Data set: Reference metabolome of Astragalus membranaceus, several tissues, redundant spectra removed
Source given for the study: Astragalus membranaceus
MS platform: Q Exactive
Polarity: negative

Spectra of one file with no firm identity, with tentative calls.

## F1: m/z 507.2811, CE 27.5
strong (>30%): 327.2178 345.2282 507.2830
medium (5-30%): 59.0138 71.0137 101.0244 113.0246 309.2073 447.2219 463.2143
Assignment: Ion C24H43O11-, likely [M-H]- of C24H44O11; structure open.
Ranked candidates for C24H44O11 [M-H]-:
  OCC1OC(OC2C(CO)OC(OCCCCCCC3CCCCC3)C(O)C2O)C(O)C(O)C1O: 9%
  COC1C(O)C(CO)OC(OC2C(CO)OC(OCCCCCC3CCCCC3)C(O)C2O)C1O: 9%
  CC(O)CCC1C(C)CC(OC2OC(COC3OC(CO)C(O)C3O)C(O)C(O)C2O)CC1(C)C: 6%
  OCC1OC(OC2C(O)C(O)C(O)OC2C(O)CCCCCCC2CCCCC2)C(O)C(O)C1O: 6%
  OCC1OC(OC2C(CO)OC(OC3CCCCCCCCCCC3)C(O)C2O)C(O)C(O)C1O: 3%
  not listed: 67%
Peak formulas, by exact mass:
  507.2830 C24H43O11- precursor
  345.2282 C18H33O6- (C6H10O5 lost)
  327.2178 C18H31O5- (C6H12O6 lost)
  309.2073 C18H29O4- (C6H14O7 lost)
  113.0246 C5H5O3-
  101.0244 C4H5O3-
  71.0137 C3H3O2-
  59.0138 C2H3O2-

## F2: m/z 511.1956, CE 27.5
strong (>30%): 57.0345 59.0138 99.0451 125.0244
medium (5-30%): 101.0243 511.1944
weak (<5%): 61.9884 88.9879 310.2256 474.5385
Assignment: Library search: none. Formula: undetermined. By mass alone: 125.0244 C6H5O3-, 101.0243 C4H5O3-, 99.0451 C5H7O2-, 59.0138 C2H3O2-, 57.0345 C3H5O-.

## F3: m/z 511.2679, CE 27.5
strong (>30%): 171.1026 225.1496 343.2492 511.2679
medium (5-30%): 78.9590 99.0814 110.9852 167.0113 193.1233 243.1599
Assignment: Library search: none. Tentative formulas, best first: C23H44O10P-, score 0.70. The first would be C23H45O10P as [M-H]-. If C23H44O10P-: assigned ions: 343.2492 C19H35O5-, 243.1599 C13H23O4-, 225.1496 C13H21O3-, 193.1233 C12H17O2-, 171.1026 C9H15O3-, 167.0113 C4H8O5P-, 110.9852 CH4O4P-, 99.0814 C6H11O-, 78.9590 O3P-.

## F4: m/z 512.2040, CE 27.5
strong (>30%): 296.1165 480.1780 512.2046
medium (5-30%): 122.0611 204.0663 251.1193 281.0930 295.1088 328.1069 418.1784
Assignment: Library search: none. Tentative formulas, best first: C26H30N3O8-, score 0.27. Losses from the precursor: CH4O to 480.1780. By mass alone: 122.0611 C7H8NO-.

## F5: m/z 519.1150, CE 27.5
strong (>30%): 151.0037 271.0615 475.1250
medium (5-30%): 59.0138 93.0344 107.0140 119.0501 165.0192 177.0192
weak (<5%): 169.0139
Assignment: [M-H]- of C24H24O13; a weak lead is O=C(O)CC(=O)OCC1OC(Oc2cc(O)c3c(c2)OC(c2ccc(O)cc2)CC3=O)C(O)C(O)C1O or something close to it. Likely class: Flavonoids.
Ranked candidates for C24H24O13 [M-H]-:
  O=C(O)CC(=O)OCC1OC(Oc2cc(O)c3c(c2)OC(c2ccc(O)cc2)CC3=O)C(O)C(O)C1O: 35%
  not listed: 65%
Peak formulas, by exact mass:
  475.1250 C23H23O11- (CO2 lost)
  271.0615 C15H11O5-
  177.0192 C9H5O4-
  169.0139 C7H5O5-
  165.0192 C8H5O4-
  119.0501 C8H7O-
  93.0344 C6H5O-
  59.0138 C2H3O2-

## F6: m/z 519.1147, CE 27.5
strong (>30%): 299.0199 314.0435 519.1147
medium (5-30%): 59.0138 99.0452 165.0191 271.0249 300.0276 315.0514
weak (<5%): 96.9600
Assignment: [M-H]- of C24H24O13; a weak lead is isorhamnetin 3-(6''-acetylgalactoside), COc1cc(-c2oc3cc(O)cc(O)c3c(=O)c2OC2OC(COC(C)=O)C(O)C(O)C2O)ccc1O or something close to it.
Ranked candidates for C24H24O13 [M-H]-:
  isorhamnetin 3-(6''-acetylgalactoside), COc1cc(-c2oc3cc(O)cc(O)c3c(=O)c2OC2OC(COC(C)=O)C(O)C(O)C2O)ccc1O: 19%
  not listed: 81%
Peak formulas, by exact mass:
  519.1147 C24H23O13- precursor
  315.0514 C16H11O7-
  314.0435 C16H10O7-•
  165.0191 C8H5O4-
  99.0452 C5H7O2-
  59.0138 C2H3O2-

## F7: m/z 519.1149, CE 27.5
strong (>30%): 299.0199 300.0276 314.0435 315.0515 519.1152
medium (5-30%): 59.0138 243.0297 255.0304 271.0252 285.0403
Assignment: [M-H]- of C24H24O13; a weak lead is isorhamnetin 3-(6''-acetylgalactoside), COc1cc(-c2oc3cc(O)cc(O)c3c(=O)c2OC2OC(COC(C)=O)C(O)C(O)C2O)ccc1O or something close to it.
Ranked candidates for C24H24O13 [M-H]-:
  isorhamnetin 3-(6''-acetylgalactoside), COc1cc(-c2oc3cc(O)cc(O)c3c(=O)c2OC2OC(COC(C)=O)C(O)C(O)C2O)ccc1O: 20%
  not listed: 80%
Peak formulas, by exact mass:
  519.1152 C24H23O13- precursor
  315.0515 C16H11O7-
  314.0435 C16H10O7-•
  300.0276 C15H8O7-•
  285.0403 C15H9O6-
  243.0297 C13H7O5-
  59.0138 C2H3O2-

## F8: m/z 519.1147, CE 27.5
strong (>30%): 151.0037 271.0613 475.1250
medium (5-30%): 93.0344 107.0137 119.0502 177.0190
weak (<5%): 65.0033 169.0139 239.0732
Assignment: [M-H]- of C24H24O13; a weak lead is O=C(O)CC(=O)OCC1OC(Oc2cc(O)c3c(c2)OC(c2ccc(O)cc2)CC3=O)C(O)C(O)C1O or something close to it. Likely class: Flavonoids.
Ranked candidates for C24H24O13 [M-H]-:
  O=C(O)CC(=O)OCC1OC(Oc2cc(O)c3c(c2)OC(c2ccc(O)cc2)CC3=O)C(O)C(O)C1O: 35%
  not listed: 65%
Peak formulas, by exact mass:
  475.1250 C23H23O11- (CO2 lost)
  271.0613 C15H11O5-
  177.0190 C9H5O4-
  119.0502 C8H7O-
  93.0344 C6H5O-

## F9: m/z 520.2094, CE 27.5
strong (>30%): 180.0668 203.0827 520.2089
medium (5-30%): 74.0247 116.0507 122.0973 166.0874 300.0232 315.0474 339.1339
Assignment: Ion formula probably C28H30N3O7-.
Peak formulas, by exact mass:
  520.2089 C28H30N3O7- precursor
  339.1339 C16H21NO7-•
  203.0827 C11H11N2O2-
  180.0668 C9H10NO3-
  166.0874 C9H12NO2-
  122.0973 C8H12N-
  116.0507 C8H6N-
  74.0247 C2H4NO2-

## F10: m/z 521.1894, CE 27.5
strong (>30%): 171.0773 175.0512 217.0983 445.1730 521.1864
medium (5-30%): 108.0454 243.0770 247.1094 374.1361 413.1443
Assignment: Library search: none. Tentative formulas, best first: C24H33N4O5S2-, score 0.14; C23H29N4O10-, score 0.09. By mass alone: 171.0773 C7H11N2O3-, 108.0454 C6H6NO-.

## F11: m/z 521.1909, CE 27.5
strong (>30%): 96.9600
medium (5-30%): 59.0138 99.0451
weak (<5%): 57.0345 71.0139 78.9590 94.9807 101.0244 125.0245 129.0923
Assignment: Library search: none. Tentative formulas, best first: C19H37O14S-, score 0.10. By mass alone: 99.0451 C5H7O2-, 59.0138 C2H3O2-.

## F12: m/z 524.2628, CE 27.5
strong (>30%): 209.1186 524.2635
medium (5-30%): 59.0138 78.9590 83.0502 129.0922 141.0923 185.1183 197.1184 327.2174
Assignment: Ion formula probably C23H43NO10P-.
Peak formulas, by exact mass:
  524.2635 C23H43NO10P- precursor
  327.2174 C18H31O5- (C5H12NO5P lost)
  209.1186 C12H17O3-
  197.1184 C11H17O3-
  185.1183 C10H17O3-
  141.0923 C8H13O2-
  129.0922 C7H13O2-
  83.0502 C5H7O-
  78.9590 O3P-
  59.0138 C2H3O2-

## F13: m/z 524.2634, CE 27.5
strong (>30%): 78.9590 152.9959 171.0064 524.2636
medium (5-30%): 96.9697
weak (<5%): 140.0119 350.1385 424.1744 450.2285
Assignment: Ion C23H43NO10P-, likely [M-H]- of C23H44NO10P; structure open.
Peak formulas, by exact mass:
  524.2636 C23H43NO10P- precursor
  171.0064 C3H8O6P-
  152.9959 C3H6O5P-
  96.9697 H2O4P-
  78.9590 O3P-

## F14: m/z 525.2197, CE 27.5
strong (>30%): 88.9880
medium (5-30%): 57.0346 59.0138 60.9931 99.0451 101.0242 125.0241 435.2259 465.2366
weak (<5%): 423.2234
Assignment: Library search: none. Tentative formulas, best first: C22H37O14-, score 0.84; C23H33N4O10-, score 0.10. The first would be C21H36O12 as [M+HCOO]-. If C22H37O14-: main product ions: 435.2259 C20H35O10-, 423.2234 C19H35O10-, 125.0241 C6H5O3-, 101.0242 C4H5O3-, 99.0451 C5H7O2-, 88.9880 C2HO4-, 60.9931 CHO3-, 59.0138 C2H3O2-, 57.0346 C3H5O-.

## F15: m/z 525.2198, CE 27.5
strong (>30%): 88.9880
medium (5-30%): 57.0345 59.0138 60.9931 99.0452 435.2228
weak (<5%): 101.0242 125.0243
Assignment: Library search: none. Tentative formulas, best first: C22H37O14-, score 0.75; C23H33N4O10-, score 0.12. If C22H37O14-: main product ions: 435.2228 C20H35O10-, 125.0243 C6H5O3-, 99.0452 C5H7O2-, 88.9880 C2HO4-, 60.9931 CHO3-, 59.0138 C2H3O2-, 57.0345 C3H5O-.

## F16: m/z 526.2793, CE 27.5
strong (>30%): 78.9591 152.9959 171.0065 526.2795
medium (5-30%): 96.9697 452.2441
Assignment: Ion formula probably C23H45NO10P-.
Peak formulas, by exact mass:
  526.2795 C23H45NO10P- precursor
  452.2441 C20H39NO8P- (C3H6O2 lost)
  171.0065 C3H8O6P-
  152.9959 C3H6O5P-
  96.9697 H2O4P-
  78.9591 O3P-

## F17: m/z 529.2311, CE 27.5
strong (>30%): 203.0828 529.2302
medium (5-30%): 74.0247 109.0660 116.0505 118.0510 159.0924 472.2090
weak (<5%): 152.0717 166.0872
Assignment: Ion C26H33N4O8-, likely [M-H]- of C26H34N4O8; structure open.
Peak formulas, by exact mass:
  529.2302 C26H33N4O8- precursor
  472.2090 C24H30N3O7- (C2H3NO lost)
  203.0828 C11H11N2O2-
  166.0872 C9H12NO2-
  159.0924 C10H11N2-
  152.0717 C8H10NO2-
  118.0510 C4H8NO3-
  116.0505 C8H6N-
  109.0660 C7H9O-
  74.0247 C2H4NO2-

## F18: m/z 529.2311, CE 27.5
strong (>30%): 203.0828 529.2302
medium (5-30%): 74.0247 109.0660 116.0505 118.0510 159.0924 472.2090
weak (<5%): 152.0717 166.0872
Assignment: Ion C26H33N4O8-, likely [M-H]- of C26H34N4O8; structure open.
Peak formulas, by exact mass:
  529.2302 C26H33N4O8- precursor
  472.2090 C24H30N3O7- (C2H3NO lost)
  203.0828 C11H11N2O2-
  166.0872 C9H12NO2-
  159.0924 C10H11N2-
  152.0717 C8H10NO2-
  118.0510 C4H8NO3-
  116.0505 C8H6N-
  109.0660 C7H9O-
  74.0247 C2H4NO2-

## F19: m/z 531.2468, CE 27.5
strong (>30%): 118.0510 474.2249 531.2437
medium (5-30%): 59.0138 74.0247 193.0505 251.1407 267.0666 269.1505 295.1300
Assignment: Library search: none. Formula: undetermined. By mass alone: 118.0510 C4H8NO3-, 74.0247 C2H4NO2-, 59.0138 C2H3O2-. Commonly read as 74.0247 (glycinate), though other structures fit.

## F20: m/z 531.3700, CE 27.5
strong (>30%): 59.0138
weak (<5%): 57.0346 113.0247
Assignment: Ion formula probably C32H51O6-.
Peak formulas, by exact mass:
  59.0138 C2H3O2-

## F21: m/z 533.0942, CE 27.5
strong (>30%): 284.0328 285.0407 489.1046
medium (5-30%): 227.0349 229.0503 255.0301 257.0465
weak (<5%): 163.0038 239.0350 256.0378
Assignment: [M-H]- of C24H22O14; a weak lead is UNII-Y21Y84KXUM, O=C(O)CC(=O)OCC1OC(Oc2c(-c3ccc(O)cc3)oc3cc(O)cc(O)c3c2=O)C(O)C(O)C1O or something close to it.
Ranked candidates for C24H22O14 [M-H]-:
  UNII-Y21Y84KXUM, O=C(O)CC(=O)OCC1OC(Oc2c(-c3ccc(O)cc3)oc3cc(O)cc(O)c3c2=O)C(O)C(O)C1O: 35%
  O=C(O)CC(=O)OC1C(CO)OC(Oc2c(-c3ccc(O)cc3)oc3cc(O)cc(O)c3c2=O)C(O)C1O: 8%
  O=C(O)CC(=O)OC1C(O)C(CO)OC(Oc2c(-c3ccc(O)cc3)oc3cc(O)cc(O)c3c2=O)C1O: 7%
  not listed: 50%
Peak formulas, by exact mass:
  489.1046 C23H21O12- (CO2 lost)
  285.0407 C15H9O6-
  284.0328 C15H8O6-•
  257.0465 C14H9O5-
  229.0503 C13H9O4-
  227.0349 C13H7O4-

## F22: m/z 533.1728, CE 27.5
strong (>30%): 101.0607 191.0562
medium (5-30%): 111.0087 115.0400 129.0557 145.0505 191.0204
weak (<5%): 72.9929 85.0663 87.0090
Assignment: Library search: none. Tentative formulas, best first: C30H30O7P-, score 0.35; C20H29N4O13-, score 0.09. By mass alone: 129.0557 C6H9O3-, 115.0400 C5H7O3-, 111.0087 C5H3O3-, 101.0607 C5H9O2-.

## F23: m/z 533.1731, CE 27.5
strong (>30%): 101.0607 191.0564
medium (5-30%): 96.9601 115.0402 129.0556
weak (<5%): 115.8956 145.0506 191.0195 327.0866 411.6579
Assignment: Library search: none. Formula: undetermined. By mass alone: 129.0556 C6H9O3-, 115.0402 C5H7O3-, 101.0607 C5H9O2-.

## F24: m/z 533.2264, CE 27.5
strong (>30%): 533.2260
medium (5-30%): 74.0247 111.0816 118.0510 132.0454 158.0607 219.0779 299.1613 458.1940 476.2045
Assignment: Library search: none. Formula: undetermined. Losses from the precursor: C2H5NO2 to 458.1940. By mass alone: 118.0510 C4H8NO3-, 111.0816 C7H11O-, 74.0247 C2H4NO2-. Commonly read as 74.0247 (glycinate), though other structures fit.

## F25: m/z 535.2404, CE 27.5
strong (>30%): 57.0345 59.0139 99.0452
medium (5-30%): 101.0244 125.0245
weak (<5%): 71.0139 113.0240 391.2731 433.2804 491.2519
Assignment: Ion C24H39O13-, likely [M-H]- of C24H40O13; structure open.
Peak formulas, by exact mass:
  125.0245 C6H5O3-
  101.0244 C4H5O3-
  99.0452 C5H7O2-
  59.0139 C2H3O2-
  57.0345 C3H5O-

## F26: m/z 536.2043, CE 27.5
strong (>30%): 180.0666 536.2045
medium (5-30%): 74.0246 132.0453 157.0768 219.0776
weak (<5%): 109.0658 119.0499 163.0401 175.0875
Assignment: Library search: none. Formula: undetermined. By mass alone: 109.0658 C7H9O-, 74.0246 C2H4NO2-.

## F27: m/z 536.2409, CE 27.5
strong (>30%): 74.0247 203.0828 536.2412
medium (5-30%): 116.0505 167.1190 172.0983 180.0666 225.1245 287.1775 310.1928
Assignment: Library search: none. Tentative formulas, best first: C29H34N3O7-, score 0.09. By mass alone: 172.0983 C8H14NO3-, 167.1190 C9H15N2O-, 116.0505 C8H6N-, 74.0247 C2H4NO2-. Commonly read as 74.0247 (glycinate), though other structures fit.

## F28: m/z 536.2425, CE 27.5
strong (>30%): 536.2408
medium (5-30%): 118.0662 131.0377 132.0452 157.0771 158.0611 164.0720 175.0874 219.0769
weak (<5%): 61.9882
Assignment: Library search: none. Formula: undetermined. By mass alone: 157.0771 C10H9N2-, 118.0662 C8H8N-.

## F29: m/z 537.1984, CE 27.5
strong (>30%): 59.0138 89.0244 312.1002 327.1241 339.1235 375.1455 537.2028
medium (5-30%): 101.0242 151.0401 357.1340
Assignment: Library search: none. Tentative formulas, best first: C26H33O12-, score 0.85; C27H37O7S2-, score 0.11. The first would be C26H34O12 as [M-H]-. If C26H33O12-: main product ions: 375.1455 C20H23O7-, 357.1340 C20H21O6-, 339.1235 C20H19O5-, 327.1241 C19H19O5-, 151.0401 C8H7O3-, 101.0242 C4H5O3-, 89.0244 C3H5O3-, 59.0138 C2H3O2-. Losses from the precursor: C6H10O5 to 375.1455.

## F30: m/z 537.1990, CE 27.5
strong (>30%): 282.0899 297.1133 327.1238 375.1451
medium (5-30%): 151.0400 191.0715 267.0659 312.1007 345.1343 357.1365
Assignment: [M-H]- of C26H34O12; a weak lead is COc1cc(C2OCC(C(O)c3ccc(OC4OC(CO)C(O)C(O)C4O)c(OC)c3)C2CO)ccc1O or something close to it.
Ranked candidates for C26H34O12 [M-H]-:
  COc1cc(C(O)C2COC(c3ccc(OC4OC(CO)C(O)C(O)C4O)c(OC)c3)C2CO)ccc1O: 30%
  COc1cc(C2OCC(C(O)c3ccc(OC4OC(CO)C(O)C(O)C4O)c(OC)c3)C2CO)ccc1O: 15%
  olivil 4-O-glucopyranoside, COc1cc(CC2(O)COC(c3ccc(OC4OC(CO)C(O)C(O)C4O)c(OC)c3)C2CO)ccc1O: 3%
  not listed: 52%
Peak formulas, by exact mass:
  375.1451 C20H23O7- (C6H10O5 lost)
  345.1343 C19H21O6- (C7H12O6 lost)
  327.1238 C19H19O5-
  312.1007 C18H16O5-•
  297.1133 C18H17O4-
  282.0899 C17H14O4-•
  267.0659 C16H11O4-
  191.0715 C11H11O3-
  151.0400 C8H7O3-

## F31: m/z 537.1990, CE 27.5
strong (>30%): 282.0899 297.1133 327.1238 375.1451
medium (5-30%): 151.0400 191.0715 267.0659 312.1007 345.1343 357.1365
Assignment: [M-H]- of C26H34O12; a weak lead is COc1cc(C2OCC(C(O)c3ccc(OC4OC(CO)C(O)C(O)C4O)c(OC)c3)C2CO)ccc1O or something close to it.
Ranked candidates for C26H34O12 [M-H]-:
  COc1cc(C(O)C2COC(c3ccc(OC4OC(CO)C(O)C(O)C4O)c(OC)c3)C2CO)ccc1O: 30%
  COc1cc(C2OCC(C(O)c3ccc(OC4OC(CO)C(O)C(O)C4O)c(OC)c3)C2CO)ccc1O: 15%
  olivil 4-O-glucopyranoside, COc1cc(CC2(O)COC(c3ccc(OC4OC(CO)C(O)C(O)C4O)c(OC)c3)C2CO)ccc1O: 3%
  not listed: 52%
Peak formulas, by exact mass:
  375.1451 C20H23O7- (C6H10O5 lost)
  345.1343 C19H21O6- (C7H12O6 lost)
  327.1238 C19H19O5-
  312.1007 C18H16O5-•
  297.1133 C18H17O4-
  282.0899 C17H14O4-•
  267.0659 C16H11O4-
  191.0715 C11H11O3-
  151.0400 C8H7O3-

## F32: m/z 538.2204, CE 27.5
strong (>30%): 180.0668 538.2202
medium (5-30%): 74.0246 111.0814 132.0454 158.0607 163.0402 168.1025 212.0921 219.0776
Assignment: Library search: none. Formula: undetermined. By mass alone: 111.0814 C7H11O-, 74.0246 C2H4NO2-. Commonly read as 74.0246 (glycinate), though other structures fit.

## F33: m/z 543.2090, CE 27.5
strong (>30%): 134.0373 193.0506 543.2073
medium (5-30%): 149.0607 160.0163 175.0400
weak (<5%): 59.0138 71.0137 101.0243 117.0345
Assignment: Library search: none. Tentative formulas, best first: C26H31N4O9-, score 0.12.

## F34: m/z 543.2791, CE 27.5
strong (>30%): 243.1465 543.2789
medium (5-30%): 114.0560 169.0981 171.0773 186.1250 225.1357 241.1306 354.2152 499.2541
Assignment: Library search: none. Formula: undetermined. By mass alone: 171.0773 C7H11N2O3-, 114.0560 C5H8NO2-.
